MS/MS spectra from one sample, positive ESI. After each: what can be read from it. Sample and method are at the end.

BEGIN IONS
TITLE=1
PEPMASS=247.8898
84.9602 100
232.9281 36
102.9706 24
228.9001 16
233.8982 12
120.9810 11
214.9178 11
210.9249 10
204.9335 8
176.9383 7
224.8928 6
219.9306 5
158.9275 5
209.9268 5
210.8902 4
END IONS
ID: Likely inorganic or metal-containing ion. Confidence 0.65. Observed at 44 s.

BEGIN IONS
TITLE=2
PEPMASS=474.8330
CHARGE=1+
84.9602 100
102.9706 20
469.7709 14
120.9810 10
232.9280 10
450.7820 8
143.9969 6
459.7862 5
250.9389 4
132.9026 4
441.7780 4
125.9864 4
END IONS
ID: Likely inorganic or metal-containing ion. Confidence 0.65. Observed at 44 s.

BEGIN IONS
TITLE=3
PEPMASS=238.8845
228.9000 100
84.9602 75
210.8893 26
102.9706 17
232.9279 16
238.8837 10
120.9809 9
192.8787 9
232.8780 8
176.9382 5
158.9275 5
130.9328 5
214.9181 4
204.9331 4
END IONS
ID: Likely inorganic or metal-containing ion. Confidence 0.80. Observed at 46 s.

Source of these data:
Source given for the study: environmental samples
Mass spectrometer: Q Exactive
Preparation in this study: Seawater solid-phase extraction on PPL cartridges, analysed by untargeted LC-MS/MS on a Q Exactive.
Material: coastal sea water DOM
Extract: PPL solid-phase extraction
Data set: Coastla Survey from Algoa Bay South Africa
Tags: DOM, South Africa, Algoa Bay, Environmental Metabolomics, NTS
